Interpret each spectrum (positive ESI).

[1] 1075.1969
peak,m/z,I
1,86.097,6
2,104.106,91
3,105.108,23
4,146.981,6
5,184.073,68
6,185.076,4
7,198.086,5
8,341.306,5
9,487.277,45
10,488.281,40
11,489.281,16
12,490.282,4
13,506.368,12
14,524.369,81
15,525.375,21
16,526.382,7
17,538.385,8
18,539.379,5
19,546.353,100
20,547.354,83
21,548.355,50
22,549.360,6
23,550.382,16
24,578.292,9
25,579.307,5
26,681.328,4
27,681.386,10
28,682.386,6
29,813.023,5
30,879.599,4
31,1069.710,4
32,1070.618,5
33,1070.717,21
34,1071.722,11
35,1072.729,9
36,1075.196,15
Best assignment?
By mass alone: 104.106 C5H14NO+, 86.097 C5H12N+. Formula: undetermined. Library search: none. Retention time: 4.3 min.

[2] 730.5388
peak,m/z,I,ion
1,86.099,8,
2,90.976,9,
3,123.076,9,
4,124.996,6,
5,146.981,17,
6,161.060,7,
7,165.055,8,C9H9O3+
8,177.111,13,
9,184.045,6,
10,184.074,100,C5H15NO4P+
11,185.073,6,
12,186.083,6,
13,199.149,7,
14,208.985,8,C5H6O7P+
15,361.189,8,
16,362.863,7,
17,373.259,8,
18,442.252,7,
19,465.238,6,
20,488.117,7,
21,590.530,7,
22,668.363,5,
23,668.511,5,
24,675.188,9,
25,728.490,6,
What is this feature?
Likely formula C40H76NO8P ([M+H]+, ion C40H77NO8P+). (p = 0.96). Retention time: 5.3 min.

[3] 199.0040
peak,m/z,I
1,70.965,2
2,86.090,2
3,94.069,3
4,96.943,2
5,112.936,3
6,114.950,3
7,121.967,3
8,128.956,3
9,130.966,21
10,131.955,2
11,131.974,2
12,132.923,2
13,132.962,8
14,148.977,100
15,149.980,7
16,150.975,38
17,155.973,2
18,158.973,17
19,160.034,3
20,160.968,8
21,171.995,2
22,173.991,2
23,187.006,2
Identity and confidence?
Likely inorganic or metal-containing ion. (p = 0.80). Retention time: 8.0 min.

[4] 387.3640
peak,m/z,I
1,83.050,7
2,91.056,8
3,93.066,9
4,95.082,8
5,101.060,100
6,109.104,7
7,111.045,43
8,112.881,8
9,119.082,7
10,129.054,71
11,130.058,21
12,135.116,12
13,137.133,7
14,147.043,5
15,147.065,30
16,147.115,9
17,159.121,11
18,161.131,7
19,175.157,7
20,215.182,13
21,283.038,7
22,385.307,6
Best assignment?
By mass alone: 137.133 C10H17+, 129.054 C6H9O3+, 101.060 C5H9O2+. Formula: undetermined. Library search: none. Retention time: 6.9 min.

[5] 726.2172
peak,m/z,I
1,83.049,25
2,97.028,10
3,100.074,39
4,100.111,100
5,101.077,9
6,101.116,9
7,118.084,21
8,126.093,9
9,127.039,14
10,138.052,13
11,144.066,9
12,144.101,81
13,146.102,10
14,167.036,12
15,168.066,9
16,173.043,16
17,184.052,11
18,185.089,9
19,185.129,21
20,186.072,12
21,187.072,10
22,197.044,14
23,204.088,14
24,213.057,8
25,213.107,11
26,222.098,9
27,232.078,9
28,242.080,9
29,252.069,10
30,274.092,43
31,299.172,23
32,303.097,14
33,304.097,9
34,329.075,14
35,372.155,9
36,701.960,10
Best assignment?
By mass alone: 144.066 C6H10NO3+, 127.039 C6H7O3+, 100.111 C6H14N+, 97.028 C5H5O2+, 83.049 C5H7O+. Formula: undetermined. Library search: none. Retention time: 1.7 min.

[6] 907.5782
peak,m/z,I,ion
1,95.086,7,C7H11+
2,104.108,8,C5H14NO+
3,105.098,6,
4,124.015,6,C2H7NO3P+
5,143.088,6,
6,184.073,22,C5H15NO4P+
7,198.044,5,C5H14NO3P2+
8,198.076,7,C9H12NO4+
9,216.061,7,
10,269.129,8,
11,282.271,9,
12,283.285,6,
13,313.273,100,C19H37O3+
14,314.282,9,
15,393.237,13,C21H33N2O5+
16,416.329,5,
17,422.710,6,
18,436.238,9,
19,436.283,29,
20,454.291,40,C21H45NO7P+
21,455.286,9,
22,456.301,5,
23,459.248,15,
24,460.244,11,C22H39NO7P+
25,461.250,6,
26,474.461,8,
27,484.253,6,
28,494.233,5,
29,496.338,32,C24H51NO7P+
30,500.197,6,
31,518.327,22,
32,519.323,13,
33,550.270,9,
34,732.303,8,
35,843.819,5,
36,867.445,6,
What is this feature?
Ion formula probably C42H89N2O14P2+. (p = 0.56). Retention time: 3.6 min.

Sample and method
Organism or sample type: Mus musculus
MS platform: impact
Genotype: ApoE knockout
Material: feces
Title: ApoE-Knockout Mice Hypoxia Antibiotics
